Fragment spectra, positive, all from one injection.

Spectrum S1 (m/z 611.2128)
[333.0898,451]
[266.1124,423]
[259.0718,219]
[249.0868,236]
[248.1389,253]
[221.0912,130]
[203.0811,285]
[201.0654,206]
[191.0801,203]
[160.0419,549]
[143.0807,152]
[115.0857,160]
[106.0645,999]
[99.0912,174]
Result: Fragments with one fitting formula: 143.0807 C6H11N2O2+, 115.0857 C5H11N2O+, 106.0645 C7H8N+, 99.0912 C5H11N2+. Retention 3.0 min.

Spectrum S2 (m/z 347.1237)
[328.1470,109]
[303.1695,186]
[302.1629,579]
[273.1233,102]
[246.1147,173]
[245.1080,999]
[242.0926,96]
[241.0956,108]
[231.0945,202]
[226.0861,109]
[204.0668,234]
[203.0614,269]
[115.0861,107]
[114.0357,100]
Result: Best ion formula, uncertain: C17H19N2O6+. A better scan would help confirm this. Some main peaks are unassigned, so the spectrum may be mixed. Retention 3.0 min.

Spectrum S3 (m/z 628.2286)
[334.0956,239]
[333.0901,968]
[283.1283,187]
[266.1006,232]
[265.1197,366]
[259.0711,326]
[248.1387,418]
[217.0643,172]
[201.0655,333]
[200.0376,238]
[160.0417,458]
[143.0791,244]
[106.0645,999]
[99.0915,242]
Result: Fragments with one fitting formula: 106.0645 C7H8N+, 99.0915 C5H11N2+. Retention 3.1 min.

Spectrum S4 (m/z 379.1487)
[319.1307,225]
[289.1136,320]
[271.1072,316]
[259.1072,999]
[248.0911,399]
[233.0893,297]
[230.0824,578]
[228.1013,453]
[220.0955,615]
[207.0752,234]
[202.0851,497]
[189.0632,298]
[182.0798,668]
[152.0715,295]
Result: Best ion formula, uncertain: C18H23N2O7+. Retention 3.1 min.
Peak assignments: 289.1136 C12H19NO7+•; 271.1072 C15H15N2O3+; 259.1072 C14H15N2O3+; 248.0911 C13H14NO4+; 230.0824 C16H10N2+•; 228.1013 C14H14NO2+; 220.0955 C12H14NO3+; 207.0752 C10H11N2O3+; 202.0851 C12H12NO2+; 182.0798 C9H12NO3+

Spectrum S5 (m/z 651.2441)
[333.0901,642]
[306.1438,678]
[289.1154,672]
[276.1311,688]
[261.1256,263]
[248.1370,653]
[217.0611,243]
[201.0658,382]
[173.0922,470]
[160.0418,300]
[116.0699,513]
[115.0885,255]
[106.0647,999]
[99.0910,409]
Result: Fragments with one fitting formula: 116.0699 C5H10NO2+, 106.0647 C7H8N+, 99.0910 C5H11N2+. Retention 3.2 min.

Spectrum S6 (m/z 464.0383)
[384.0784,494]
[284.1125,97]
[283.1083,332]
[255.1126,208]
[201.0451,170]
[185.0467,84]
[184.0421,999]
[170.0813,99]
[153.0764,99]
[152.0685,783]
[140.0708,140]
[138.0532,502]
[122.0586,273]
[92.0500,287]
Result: Fragments with one fitting formula: 170.0813 C8H12NO3+, 140.0708 C7H10NO2+, 92.0500 C6H6N+. Retention 3.3 min.

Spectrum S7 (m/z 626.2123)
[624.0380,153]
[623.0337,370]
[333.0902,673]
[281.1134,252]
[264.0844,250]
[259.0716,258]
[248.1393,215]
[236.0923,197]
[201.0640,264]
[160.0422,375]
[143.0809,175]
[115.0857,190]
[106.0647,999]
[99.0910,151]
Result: Fragments with one fitting formula: 143.0809 C6H11N2O2+, 115.0857 C5H11N2O+, 106.0647 C7H8N+, 99.0910 C5H11N2+. Retention 3.4 min.

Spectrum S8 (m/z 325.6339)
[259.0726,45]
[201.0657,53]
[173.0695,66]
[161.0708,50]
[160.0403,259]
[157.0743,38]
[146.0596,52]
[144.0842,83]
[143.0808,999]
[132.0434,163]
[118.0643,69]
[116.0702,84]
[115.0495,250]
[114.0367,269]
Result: Fragments with one fitting formula: 118.0643 C8H8N+, 116.0702 C5H10NO2+, 115.0495 C4H7N2O2+. Retention 3.5 min.

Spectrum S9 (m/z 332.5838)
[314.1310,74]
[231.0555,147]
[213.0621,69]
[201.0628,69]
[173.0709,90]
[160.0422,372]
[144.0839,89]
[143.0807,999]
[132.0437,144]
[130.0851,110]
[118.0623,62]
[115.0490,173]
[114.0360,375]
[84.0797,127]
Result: Fragments with one fitting formula: 115.0490 C4H7N2O2+, 84.0797 C5H10N+. Retention 3.5 min.

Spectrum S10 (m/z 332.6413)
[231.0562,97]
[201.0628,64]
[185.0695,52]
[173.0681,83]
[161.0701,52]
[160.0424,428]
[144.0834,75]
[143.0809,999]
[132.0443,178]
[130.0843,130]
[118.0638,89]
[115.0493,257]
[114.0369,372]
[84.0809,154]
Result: Fragments with one fitting formula: 118.0638 C8H8N+, 115.0493 C4H7N2O2+, 84.0809 C5H10N+. Retention 3.5 min.

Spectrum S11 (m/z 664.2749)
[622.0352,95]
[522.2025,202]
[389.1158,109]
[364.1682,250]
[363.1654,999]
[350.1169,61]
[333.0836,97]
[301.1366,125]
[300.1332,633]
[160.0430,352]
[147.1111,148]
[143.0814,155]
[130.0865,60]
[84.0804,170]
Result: Fragments with one fitting formula: 130.0865 C6H12NO2+, 84.0804 C5H10N+. Retention 3.5 min.

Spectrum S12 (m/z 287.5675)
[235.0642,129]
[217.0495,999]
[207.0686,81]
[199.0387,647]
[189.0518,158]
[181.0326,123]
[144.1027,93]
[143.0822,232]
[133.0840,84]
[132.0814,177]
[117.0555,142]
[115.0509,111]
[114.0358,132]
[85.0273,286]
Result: Fragments with one fitting formula: 85.0273 C4H5O2+. Retention 3.6 min.

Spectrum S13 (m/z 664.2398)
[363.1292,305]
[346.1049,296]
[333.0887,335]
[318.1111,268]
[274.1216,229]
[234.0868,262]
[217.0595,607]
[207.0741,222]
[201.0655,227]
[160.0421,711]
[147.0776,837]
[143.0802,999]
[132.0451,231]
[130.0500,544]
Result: Fragments with one fitting formula: 143.0802 C6H11N2O2+, 130.0500 C5H8NO3+. Retention 3.7 min.

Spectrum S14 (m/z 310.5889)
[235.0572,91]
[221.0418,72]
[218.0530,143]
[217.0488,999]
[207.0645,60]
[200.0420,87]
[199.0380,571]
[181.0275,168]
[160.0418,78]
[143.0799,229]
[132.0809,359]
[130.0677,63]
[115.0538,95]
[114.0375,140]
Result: Unknown. Retention 3.7 min.

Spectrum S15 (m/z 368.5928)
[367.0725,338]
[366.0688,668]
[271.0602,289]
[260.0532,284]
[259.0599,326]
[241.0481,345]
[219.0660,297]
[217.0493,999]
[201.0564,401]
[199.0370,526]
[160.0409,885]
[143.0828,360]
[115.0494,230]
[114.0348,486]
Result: Fragments with one fitting formula: 115.0494 C4H7N2O2+. Retention 3.7 min.

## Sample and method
Source: Homo sapiens
Acquired on: maXis
Material: plasma
Project: S aureus infection biomarkers
Keywords: GNPS, Metabolomics, plasma, human
